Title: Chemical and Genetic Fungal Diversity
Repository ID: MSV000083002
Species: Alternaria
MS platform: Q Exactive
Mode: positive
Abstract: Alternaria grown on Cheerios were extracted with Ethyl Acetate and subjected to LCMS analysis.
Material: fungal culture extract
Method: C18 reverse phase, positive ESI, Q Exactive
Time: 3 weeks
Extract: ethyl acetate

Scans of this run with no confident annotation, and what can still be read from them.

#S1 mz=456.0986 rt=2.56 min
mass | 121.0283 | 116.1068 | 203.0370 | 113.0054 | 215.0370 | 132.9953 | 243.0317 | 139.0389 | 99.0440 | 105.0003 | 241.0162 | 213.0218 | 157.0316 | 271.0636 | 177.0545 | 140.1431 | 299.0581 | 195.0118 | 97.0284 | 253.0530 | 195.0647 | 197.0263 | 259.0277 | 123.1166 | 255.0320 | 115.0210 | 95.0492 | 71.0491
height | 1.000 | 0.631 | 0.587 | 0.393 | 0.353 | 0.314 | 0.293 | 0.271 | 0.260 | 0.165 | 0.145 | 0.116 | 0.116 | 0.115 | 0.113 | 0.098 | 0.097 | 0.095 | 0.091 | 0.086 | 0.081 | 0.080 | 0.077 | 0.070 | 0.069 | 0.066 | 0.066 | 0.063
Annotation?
By mass alone: 140.1431 C9H18N+, 139.0389 C7H7O3+, 116.1068 C6H14NO+, 99.0440 C5H7O2+, 97.0284 C5H5O2+. Candidate ion formulas, none certain: C19H23ClN3O6S+, score 0.42. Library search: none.

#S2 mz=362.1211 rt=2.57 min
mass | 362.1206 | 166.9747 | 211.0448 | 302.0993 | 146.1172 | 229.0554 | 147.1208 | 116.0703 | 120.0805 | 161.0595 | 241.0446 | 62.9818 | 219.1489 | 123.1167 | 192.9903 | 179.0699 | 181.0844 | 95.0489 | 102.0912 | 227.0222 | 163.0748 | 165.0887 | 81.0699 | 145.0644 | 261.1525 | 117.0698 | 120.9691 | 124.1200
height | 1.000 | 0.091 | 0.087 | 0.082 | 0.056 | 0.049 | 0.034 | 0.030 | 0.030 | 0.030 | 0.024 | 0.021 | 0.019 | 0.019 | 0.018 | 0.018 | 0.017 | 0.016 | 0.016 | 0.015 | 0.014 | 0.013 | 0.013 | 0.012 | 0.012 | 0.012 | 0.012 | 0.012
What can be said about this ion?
Neutral losses: C2H4O2 to 302.0993. Ion formula probably C16H21NNaO7+. This ion alone may not settle the call. (p = 0.67)

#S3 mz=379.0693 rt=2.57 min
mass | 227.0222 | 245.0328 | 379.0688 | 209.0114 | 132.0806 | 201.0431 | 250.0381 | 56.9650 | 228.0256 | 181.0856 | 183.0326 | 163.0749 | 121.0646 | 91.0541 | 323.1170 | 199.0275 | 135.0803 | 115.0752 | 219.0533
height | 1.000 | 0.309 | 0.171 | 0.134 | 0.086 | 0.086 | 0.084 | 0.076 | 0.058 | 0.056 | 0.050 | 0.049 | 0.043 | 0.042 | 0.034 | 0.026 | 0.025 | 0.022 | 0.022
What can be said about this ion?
Reads as metal adduct ion. (p = 0.76)

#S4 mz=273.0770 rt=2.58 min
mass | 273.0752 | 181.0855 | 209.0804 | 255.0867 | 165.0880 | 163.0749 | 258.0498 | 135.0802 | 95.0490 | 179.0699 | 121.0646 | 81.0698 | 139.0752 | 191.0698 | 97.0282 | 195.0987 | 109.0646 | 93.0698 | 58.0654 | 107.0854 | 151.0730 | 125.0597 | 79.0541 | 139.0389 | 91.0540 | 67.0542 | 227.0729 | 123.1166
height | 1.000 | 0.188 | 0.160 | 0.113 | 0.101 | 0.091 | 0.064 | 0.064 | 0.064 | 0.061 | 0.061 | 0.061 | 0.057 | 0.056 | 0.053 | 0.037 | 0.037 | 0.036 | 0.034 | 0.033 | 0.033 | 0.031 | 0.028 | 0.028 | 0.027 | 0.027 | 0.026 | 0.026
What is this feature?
Neutral losses: CH2O2 to 227.0729. Ion formula probably C15H13O5+.

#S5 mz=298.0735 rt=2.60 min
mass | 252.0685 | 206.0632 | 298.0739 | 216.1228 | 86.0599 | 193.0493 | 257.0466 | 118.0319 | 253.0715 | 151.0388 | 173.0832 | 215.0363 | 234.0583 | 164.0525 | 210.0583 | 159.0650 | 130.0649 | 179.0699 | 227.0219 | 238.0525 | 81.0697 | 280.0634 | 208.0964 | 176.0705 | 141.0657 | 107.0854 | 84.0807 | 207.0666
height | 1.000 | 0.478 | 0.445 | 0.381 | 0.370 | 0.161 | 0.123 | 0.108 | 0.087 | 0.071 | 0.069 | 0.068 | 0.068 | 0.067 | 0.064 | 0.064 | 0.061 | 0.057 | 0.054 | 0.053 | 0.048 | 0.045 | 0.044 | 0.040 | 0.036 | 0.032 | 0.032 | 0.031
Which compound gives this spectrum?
Neutral losses: CH2O2 to 252.0685. Ion formula probably C13H16NO5S+. (p = 0.59)

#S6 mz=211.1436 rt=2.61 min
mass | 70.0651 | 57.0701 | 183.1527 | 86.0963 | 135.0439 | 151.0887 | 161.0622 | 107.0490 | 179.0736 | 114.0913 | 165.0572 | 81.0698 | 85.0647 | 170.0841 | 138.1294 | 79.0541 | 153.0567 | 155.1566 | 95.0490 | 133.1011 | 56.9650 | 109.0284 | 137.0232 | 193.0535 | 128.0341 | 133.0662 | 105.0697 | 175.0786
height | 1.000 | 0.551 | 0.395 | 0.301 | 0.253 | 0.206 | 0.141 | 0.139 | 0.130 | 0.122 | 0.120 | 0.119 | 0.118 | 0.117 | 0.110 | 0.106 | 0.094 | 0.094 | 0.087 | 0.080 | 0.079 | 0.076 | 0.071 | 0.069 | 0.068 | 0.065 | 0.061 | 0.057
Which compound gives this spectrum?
By mass alone: 114.0913 C6H12NO+, 107.0490 C7H7O+, 86.0963 C5H12N+, 70.0651 C4H8N+, 57.0701 C4H9+. Commonly read as 86.0963 (leucine or isoleucine immonium), 70.0651 (proline immonium), though other structures fit. No confident formula. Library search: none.

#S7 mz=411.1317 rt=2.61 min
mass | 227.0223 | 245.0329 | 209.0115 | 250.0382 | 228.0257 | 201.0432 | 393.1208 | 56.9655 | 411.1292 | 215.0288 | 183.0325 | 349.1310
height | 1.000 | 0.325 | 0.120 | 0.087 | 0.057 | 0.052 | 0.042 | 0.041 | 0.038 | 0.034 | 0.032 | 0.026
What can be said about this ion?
No confident formula. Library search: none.

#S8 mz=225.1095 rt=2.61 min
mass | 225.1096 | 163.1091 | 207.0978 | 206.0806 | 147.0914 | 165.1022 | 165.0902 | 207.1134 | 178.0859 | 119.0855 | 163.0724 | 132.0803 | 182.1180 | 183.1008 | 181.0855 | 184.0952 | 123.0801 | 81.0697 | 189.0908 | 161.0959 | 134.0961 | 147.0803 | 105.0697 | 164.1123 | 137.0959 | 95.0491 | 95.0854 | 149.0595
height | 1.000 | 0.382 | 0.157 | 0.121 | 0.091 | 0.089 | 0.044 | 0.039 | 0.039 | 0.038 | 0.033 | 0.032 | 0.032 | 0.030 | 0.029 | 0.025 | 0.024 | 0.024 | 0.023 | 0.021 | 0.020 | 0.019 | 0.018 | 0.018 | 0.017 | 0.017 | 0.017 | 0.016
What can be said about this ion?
C10H18NaO4+; most likely C10H18O4 as [M+Na]+. No structure assigned.

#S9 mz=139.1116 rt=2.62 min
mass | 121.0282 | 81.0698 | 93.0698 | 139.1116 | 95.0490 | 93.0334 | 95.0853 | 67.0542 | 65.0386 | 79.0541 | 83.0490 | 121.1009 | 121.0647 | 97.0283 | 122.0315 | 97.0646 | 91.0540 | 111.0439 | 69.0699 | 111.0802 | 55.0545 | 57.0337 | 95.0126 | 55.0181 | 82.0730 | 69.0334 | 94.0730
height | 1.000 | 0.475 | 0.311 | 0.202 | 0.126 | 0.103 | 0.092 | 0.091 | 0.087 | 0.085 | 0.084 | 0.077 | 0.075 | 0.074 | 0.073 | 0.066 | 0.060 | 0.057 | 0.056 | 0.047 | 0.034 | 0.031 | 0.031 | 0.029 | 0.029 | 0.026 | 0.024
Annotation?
Neutral losses: C2H6O to 93.0698. C9H15O+; most likely C9H14O as [M+H]+. No structure assigned.

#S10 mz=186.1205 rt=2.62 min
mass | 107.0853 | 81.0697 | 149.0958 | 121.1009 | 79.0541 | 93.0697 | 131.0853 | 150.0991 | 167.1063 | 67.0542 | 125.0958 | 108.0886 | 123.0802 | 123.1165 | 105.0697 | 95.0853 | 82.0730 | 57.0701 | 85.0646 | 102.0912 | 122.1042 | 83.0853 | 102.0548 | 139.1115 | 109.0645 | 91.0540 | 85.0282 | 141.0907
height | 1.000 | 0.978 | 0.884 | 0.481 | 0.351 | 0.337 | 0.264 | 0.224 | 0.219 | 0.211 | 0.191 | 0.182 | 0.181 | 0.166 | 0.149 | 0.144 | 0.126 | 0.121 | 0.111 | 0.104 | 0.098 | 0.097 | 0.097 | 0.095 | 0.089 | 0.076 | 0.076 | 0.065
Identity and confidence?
C10H17O3+; most likely C10H16O3 as [M+H]+. No structure assigned. The selected precursor is its M+1 isotope peak. (p = 0.76)

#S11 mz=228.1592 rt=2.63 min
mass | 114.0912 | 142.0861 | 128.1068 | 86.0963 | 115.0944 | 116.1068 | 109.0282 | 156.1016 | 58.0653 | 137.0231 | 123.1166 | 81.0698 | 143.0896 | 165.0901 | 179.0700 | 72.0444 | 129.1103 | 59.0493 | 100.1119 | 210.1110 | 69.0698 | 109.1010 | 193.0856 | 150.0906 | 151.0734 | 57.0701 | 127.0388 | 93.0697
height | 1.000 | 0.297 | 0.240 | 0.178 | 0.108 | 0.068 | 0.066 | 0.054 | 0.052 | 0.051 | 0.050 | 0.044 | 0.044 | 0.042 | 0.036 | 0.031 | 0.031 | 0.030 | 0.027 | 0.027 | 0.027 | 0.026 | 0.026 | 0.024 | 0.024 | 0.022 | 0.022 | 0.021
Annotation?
Ion formula probably C12H22NO3+. (p = 0.59)

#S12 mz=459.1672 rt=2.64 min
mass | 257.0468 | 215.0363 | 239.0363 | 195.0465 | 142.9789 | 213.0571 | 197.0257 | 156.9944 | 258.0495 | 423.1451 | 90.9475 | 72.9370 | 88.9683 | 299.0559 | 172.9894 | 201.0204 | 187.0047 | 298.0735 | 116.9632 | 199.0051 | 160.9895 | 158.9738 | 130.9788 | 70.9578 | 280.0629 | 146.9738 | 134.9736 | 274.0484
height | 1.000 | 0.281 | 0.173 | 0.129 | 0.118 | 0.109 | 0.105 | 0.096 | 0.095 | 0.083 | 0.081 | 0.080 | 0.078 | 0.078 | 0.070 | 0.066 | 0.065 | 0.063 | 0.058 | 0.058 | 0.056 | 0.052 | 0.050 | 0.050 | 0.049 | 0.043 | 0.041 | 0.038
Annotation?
Likely iron adduct ion: FeC17H38NO7Cl+. (p = 0.55)

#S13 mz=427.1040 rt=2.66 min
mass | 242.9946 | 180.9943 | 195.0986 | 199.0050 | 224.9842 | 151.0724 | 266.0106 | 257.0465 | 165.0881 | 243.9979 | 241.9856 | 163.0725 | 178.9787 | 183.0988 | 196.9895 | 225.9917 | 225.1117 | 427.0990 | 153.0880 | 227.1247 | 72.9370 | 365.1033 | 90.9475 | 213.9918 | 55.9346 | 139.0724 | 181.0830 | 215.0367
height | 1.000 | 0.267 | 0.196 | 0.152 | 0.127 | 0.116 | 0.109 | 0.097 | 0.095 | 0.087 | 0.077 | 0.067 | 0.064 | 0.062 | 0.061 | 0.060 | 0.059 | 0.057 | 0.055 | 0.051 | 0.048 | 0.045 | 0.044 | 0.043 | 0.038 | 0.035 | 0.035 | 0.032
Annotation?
Likely iron adduct ion: FeC18H27O8+. (p = 0.61)

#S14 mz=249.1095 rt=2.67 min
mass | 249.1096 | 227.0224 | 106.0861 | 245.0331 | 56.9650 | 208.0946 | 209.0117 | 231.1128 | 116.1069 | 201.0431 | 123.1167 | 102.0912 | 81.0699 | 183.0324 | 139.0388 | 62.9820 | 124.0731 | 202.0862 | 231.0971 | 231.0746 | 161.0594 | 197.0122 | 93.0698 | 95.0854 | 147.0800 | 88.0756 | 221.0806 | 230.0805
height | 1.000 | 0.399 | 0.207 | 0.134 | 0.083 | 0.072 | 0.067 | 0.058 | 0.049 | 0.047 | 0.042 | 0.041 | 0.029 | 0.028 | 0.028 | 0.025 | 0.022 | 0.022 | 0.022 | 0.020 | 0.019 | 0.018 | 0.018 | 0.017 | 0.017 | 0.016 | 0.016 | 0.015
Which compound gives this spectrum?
The ion is C12H18NaO4+. This ion alone may not settle the call.

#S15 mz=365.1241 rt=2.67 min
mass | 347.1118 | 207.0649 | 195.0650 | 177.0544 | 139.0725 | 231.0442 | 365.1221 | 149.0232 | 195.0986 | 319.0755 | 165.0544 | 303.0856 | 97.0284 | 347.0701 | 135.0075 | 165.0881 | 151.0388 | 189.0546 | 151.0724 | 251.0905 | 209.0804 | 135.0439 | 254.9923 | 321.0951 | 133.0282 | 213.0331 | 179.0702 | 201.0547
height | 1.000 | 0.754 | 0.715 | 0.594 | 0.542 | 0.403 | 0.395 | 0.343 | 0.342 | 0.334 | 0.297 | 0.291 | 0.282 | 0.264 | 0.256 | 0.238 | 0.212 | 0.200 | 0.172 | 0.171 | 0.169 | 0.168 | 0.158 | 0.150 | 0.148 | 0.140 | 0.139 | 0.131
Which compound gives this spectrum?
Ion formula probably C18H21O8+. (p = 0.77)

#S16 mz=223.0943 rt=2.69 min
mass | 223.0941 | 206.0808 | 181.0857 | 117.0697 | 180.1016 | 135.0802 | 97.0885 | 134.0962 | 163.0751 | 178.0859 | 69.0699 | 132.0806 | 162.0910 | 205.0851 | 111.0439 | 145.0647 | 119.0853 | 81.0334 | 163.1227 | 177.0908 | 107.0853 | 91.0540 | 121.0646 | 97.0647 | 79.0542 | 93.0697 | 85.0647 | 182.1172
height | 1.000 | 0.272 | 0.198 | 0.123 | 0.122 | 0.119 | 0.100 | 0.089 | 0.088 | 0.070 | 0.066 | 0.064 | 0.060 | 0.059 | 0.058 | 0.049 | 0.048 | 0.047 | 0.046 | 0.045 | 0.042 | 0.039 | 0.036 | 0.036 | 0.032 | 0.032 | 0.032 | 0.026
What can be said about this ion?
C10H16NaO4+; most likely C10H16O4 as [M+Na]+. No structure assigned. (p = 0.75)

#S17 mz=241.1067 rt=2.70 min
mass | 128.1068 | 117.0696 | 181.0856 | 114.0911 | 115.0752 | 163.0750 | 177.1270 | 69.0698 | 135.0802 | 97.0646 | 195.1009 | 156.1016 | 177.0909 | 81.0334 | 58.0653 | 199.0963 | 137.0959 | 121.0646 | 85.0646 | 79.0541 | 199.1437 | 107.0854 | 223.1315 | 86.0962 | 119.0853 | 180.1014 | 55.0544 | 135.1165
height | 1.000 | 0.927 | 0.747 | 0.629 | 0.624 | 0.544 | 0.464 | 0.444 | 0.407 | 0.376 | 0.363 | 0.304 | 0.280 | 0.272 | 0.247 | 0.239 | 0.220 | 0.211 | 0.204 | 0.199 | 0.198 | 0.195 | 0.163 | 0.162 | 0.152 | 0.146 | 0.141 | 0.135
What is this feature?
Neutral losses: C2H2O to 199.0963, CH2O2 to 195.1009, C2H4O2 to 181.0856, CH2O2 + H2O to 177.0909. By mass alone: 135.0802 C9H11O+, 117.0696 C9H9+, 115.0752 C6H11O2+, 97.0646 C6H9O+, 69.0698 C5H9+. No confident formula. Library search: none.

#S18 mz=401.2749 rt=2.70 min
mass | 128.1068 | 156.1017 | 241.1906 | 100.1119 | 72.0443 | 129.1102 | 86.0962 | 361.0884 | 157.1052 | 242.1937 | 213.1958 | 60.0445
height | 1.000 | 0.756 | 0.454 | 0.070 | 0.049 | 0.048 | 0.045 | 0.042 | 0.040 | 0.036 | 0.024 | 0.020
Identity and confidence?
Ion formula probably C19H37N4O5+. This ion alone may not settle the call. (p = 0.60)

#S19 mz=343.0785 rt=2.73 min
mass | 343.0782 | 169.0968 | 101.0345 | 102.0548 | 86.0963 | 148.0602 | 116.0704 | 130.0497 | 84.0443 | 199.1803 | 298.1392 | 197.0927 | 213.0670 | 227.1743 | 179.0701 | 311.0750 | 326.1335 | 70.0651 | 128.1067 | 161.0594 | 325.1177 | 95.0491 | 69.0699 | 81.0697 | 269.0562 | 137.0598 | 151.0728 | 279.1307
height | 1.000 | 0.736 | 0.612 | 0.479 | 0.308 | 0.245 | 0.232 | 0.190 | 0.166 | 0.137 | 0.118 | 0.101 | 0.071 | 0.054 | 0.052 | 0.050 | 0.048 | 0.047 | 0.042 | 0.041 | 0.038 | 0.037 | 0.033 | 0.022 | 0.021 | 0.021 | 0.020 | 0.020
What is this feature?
By mass alone: 169.0968 C8H13N2O2+, 148.0602 C5H10NO4+, 102.0548 C4H8NO2+, 101.0345 C3H5N2O2+, 86.0963 C5H12N+. Commonly read as 86.0963 (leucine or isoleucine immonium), though other structures fit. No confident formula. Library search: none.
